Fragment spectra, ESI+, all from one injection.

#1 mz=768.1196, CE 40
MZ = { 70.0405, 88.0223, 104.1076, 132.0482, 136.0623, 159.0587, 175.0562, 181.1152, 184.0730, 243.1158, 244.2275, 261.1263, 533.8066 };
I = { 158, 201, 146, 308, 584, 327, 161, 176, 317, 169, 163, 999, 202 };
ann = ["", "C3H6NS+", "C5H14NO+", "C5H10NOS+", "", "C6H11N2OS+", "", "", "", "", "C14H30NO2+", "", ""]
-> [M+H]+ of C21H36N7O16P3S, probably Coenzyme a, CC(C)(COP(=O)(O)OP(=O)(O)OCC1OC(n2cnc3c(N)ncnc32)C(O)C1OP(=O)(O)O)C(O)C(=O)NCCC(=O)NCCS. Likely class: Purine nucleotides. Confidence 0.88. RT 467 s.
Possible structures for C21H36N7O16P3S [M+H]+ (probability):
  88% Coenzyme a, CC(C)(COP(=O)(O)OP(=O)(O)OCC1OC(n2cnc3c(N)ncnc32)C(O)C1OP(=O)(O)O)C(O)C(=O)NCCC(=O)NCCS
  12% none of these

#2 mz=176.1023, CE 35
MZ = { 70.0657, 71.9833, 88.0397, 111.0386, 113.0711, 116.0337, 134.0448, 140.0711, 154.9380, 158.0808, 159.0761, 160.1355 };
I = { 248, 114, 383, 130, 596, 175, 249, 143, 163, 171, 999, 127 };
ann = ["C4H8N+ loss of C2H6N2O3", "", "C3H6NO2+ loss of C3H8N2O", "", "C5H9N2O+ loss of CH5NO2", "C4H6NO3+ loss of C2H8N2", "", "", "", "", "C6H11N2O3+ loss of NH3", ""]
-> Tentatively Citrulline, NC(=O)NCCCC(N)C(=O)O or a related isomer (C6H13N3O3, [M+H]+). Confidence 0.63. The spectrum may be mixed. RT 556 s.
Possible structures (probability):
  47% Citrulline, NC(=O)NCCCC(N)C(=O)O as [M+H]+
  7% 6-methyl-2-oxo-1,3-diazinane-4-carboxylic acid, CC1CC(C(=O)O)NC(=O)N1 as [M+NH4]+
  4% 4-amino-2-(2-aminoethylamino)-4-oxobutanoic acid, NCCNC(CC(N)=O)C(=O)O as [M+H]+
  42% none of these

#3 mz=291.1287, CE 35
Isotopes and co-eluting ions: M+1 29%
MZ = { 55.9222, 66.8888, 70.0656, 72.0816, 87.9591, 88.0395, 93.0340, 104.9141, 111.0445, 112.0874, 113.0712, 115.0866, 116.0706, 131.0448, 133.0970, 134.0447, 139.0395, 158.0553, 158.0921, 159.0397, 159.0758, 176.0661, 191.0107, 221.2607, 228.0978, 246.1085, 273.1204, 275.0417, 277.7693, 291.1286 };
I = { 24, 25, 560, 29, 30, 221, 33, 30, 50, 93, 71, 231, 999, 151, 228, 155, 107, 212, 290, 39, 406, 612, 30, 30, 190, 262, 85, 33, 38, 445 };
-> Precursor loses CH3NO to 246.1085. Low-mass fragments fit 116.0706 C5H10NO2+, 115.0866 C5H11N2O+, 113.0712 C5H9N2O+, 88.0395 C3H6NO2+, 70.0656 C4H8N+. Formula: undetermined. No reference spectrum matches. RT 566 s.

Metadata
Sample origin: Mus musculus
Mass spectrometer: Thermo Q Exactive Orbitrap
Study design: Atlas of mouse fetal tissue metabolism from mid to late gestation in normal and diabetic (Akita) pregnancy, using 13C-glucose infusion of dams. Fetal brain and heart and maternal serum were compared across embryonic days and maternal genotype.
This injection: genotype: wild type dam; treatment: 13C-glucose infusion of dam for 3 hours; material: fetal brain; health: normal pregnancy (euglycemic); time: embryonic day 15
Dataset: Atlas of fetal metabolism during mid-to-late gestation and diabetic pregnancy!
